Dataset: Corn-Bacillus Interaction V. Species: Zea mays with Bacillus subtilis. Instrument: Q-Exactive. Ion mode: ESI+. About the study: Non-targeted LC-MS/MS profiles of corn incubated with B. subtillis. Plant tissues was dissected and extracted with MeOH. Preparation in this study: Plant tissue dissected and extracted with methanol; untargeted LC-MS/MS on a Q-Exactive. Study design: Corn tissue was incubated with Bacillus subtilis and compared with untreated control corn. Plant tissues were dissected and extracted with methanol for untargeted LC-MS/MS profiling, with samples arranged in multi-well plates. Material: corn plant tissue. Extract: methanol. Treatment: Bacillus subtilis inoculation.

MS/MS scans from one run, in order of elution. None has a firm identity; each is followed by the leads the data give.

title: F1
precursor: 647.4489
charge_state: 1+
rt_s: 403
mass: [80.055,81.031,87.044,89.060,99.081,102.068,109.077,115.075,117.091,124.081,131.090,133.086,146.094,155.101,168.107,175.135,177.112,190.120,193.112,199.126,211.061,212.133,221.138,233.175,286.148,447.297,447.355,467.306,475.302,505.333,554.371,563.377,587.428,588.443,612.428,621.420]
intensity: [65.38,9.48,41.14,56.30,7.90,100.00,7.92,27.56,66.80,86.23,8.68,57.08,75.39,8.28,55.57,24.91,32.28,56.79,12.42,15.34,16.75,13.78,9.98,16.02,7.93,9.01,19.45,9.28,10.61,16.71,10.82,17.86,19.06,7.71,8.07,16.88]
ion: [null,"C3H6NaO+","C4H7O2+",null,"C6H11O+",null,null,"C6H11O2+","C6H13O2+",null,null,null,null,null,null,null,null,null,null,null,"C10H11O5+",null,null,"C12H25O4+",null,"C23H43O8+",null,null,"C26H44NaO6+",null,null,null,"C34H60NaO6+",null,null,null]
ID: Ion formula probably C36H64NaO8+. A better scan would help confirm this. Confidence 0.65.

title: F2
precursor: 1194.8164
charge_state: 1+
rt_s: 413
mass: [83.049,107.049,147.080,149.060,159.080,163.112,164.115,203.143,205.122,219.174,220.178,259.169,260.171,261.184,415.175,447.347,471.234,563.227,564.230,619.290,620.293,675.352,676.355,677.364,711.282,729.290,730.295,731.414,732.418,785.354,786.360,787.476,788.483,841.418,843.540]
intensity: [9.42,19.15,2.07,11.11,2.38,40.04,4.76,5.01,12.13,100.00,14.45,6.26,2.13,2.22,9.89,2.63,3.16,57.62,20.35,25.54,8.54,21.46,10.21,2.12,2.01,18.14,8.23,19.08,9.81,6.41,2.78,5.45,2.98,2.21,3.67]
ion: ["C5H7O+","C7H7O+ hydroxybenzyl",null,"C9H9O2+",null,"C11H15O+",null,"C14H19O+","C13H17O2+","C15H23O+ (piece *Cc1cc(C(C)(C)C)c(O)c(C(C)(C)C)c1)",null,"C17H23O2+",null,null,"C23H27O7+",null,null,null,null,null,null,"C40H51O9+",null,null,null,"C41H45O12+",null,"C44H59O9+",null,"C45H53O12+",null,"C48H67O9+",null,null,null]
ID: [M+NH4]+ of C73H108O12, probably Antioxidant 1010, CC(C)(C)c1cc(CCC(=O)OCC(COC(=O)CCc2cc(C(C)(C)C)c(O)c(C(C)(C)C)c2)(COC(=O)CCc2cc(C(C)(C)C)c(O)c(C(C)(C)C)c2)COC(=O)CCc2cc(C(C)(C)C)c(O)c(C(C)(C)C)c2)cc(C(C)(C)C)c1O. Confidence 0.84.
Possible structures for C73H108O12 [M+NH4]+ (probability): 84% Antioxidant 1010, CC(C)(C)c1cc(CCC(=O)OCC(COC(=O)CCc2cc(C(C)(C)C)c(O)c(C(C)(C)C)c2)(COC(=O)CCc2cc(C(C)(C)C)c(O)c(C(C)(C)C)c2)COC(=O)CCc2cc(C(C)(C)C)c(O)c(C(C)(C)C)c2)cc(C(C)(C)C)c1O; 16% other

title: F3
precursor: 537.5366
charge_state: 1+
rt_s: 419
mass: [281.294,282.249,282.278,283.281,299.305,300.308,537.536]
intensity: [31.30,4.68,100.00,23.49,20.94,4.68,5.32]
ion: ["C18H37N2+",null,"C18H36NO+",null,"C18H39N2O+",null,"C34H69N2O2+ precursor"]
ID: Tentatively N-[2-(hexadecanoylamino)ethyl]hexadecanamide, CCCCCCCCCCCCCCCC(=O)NCCNC(=O)CCCCCCCCCCCCCCC or a related isomer (C34H68N2O2, [M+H]+). Confidence 0.68.
Possible structures for C34H68N2O2 [M+H]+ (probability): 68% N-[2-(hexadecanoylamino)ethyl]hexadecanamide, CCCCCCCCCCCCCCCC(=O)NCCNC(=O)CCCCCCCCCCCCCCC; 32% other
